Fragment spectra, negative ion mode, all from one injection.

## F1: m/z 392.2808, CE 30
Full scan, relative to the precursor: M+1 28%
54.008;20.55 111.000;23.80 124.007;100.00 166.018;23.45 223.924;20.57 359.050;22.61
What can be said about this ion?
Tentative composition C23H38NO4-. Much of the strong signal is not assigned to this ion. Observed at 14.0 min.

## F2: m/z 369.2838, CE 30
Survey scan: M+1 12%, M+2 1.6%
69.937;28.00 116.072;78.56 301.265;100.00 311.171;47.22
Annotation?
Tentative composition C21H38NO4-. What was isolated is the M+1 isotope of that ion. Observed at 14.0 min.

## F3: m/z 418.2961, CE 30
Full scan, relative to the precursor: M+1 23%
107.050;4.60[C7H7O-] 119.050;5.80[C8H7O-] 163.039;8.73[C9H7O3-] 180.066;54.30[C9H10NO3-] 254.248;6.26[C16H32NO-] 266.247;2.27 283.263;3.41[C18H35O2-] 311.169;4.23 350.205;3.56 374.307;7.96[C24H40NO2-] 418.296;100.00[C25H40NO4- (precursor)]
Which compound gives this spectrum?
Likely Tyr-C16:0, CCCCCCCCCCCCCCCC(=O)NC(Cc1ccc(O)cc1)C(=O)O or a close isomer (C25H41NO4, [M-H]-). Observed at 14.2 min.
Candidates for C25H41NO4 [M-H]-, with the chance of each: Tyr-C16:0, CCCCCCCCCCCCCCCC(=O)NC(Cc1ccc(O)cc1)C(=O)O (0.81); none of these (0.19)

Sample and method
Instrument: Thermo Scientific Q Exactive Plus
Accession: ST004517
